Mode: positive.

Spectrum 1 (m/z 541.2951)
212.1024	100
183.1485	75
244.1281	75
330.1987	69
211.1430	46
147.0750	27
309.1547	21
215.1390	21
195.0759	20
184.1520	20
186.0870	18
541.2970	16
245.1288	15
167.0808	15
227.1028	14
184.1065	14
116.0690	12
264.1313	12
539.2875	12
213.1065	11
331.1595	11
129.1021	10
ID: By mass alone: 147.0750 C5H11N2O3+, 116.0690 C5H10NO2+. No confident formula. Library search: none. It comes off at 122 s.

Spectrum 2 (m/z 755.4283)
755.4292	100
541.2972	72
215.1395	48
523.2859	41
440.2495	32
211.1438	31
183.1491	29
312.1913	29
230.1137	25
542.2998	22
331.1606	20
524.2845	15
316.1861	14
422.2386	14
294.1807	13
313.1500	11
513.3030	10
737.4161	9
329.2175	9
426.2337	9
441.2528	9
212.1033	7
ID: Precursor loses H2O to 737.4161. Formula candidates: C45H59N2O8+, score 0.14; C38H63N2O13+, score 0.09. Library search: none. It comes off at 177 s.

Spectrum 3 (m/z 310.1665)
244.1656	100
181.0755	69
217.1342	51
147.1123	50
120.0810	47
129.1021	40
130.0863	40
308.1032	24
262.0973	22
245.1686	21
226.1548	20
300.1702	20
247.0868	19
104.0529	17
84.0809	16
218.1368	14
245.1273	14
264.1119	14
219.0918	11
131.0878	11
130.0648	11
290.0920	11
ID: By mass alone: 84.0809 C5H10N+. No confident formula. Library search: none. It comes off at 178 s.

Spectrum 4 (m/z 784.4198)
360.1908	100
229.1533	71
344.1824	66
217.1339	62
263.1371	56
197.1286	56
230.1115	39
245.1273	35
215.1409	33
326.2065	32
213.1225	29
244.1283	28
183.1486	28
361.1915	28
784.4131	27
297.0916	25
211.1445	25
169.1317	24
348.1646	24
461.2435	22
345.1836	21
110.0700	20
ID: Ion C39H58N7O10+, likely [M+H]+ of C39H57N7O10; structure open. A better scan would help confirm this. Confidence 0.76. It comes off at 237 s.
Peak assignments: 110.0700 C5H8N3+; 183.1486 C10H19N2O+; 197.1286 C10H17N2O2+; 211.1445 C11H19N2O2+; 213.1225 C10H17N2O3+; 217.1339 C13H17N2O+; 229.1533 C11H21N2O3+

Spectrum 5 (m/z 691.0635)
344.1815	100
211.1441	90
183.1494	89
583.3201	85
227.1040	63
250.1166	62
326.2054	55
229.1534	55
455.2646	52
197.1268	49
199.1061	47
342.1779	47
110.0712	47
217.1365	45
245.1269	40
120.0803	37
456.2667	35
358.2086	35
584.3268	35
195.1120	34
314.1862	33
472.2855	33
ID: No confident formula. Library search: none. It comes off at 276 s.

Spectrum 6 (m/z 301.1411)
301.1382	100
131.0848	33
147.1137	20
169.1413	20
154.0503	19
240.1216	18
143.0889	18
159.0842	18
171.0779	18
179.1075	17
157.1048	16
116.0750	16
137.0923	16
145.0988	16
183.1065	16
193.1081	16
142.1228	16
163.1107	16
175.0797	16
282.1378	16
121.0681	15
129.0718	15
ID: Best ion formula, uncertain: C16H22NaO4+. May be an in-source fragment. Much of the strong signal is not assigned to this ion. It comes off at 426 s.

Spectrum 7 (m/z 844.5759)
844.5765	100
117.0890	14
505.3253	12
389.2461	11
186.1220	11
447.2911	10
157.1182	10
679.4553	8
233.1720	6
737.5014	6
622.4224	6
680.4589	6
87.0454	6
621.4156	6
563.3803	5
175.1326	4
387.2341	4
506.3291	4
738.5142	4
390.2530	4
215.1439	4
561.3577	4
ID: By mass alone: 87.0454 C4H7O2+. No confident formula. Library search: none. It comes off at 607 s.

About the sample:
Source given for the study: environmental samples
Acquired on: maXis
Study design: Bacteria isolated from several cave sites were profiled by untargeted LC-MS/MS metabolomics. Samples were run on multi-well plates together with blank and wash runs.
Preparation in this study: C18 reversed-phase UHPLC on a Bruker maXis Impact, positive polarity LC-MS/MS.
Setting: cave
Material: bacterial isolate
Project: Cave Bacteria Metabolic Profiling
Keywords: Cave Bacteria
MassIVE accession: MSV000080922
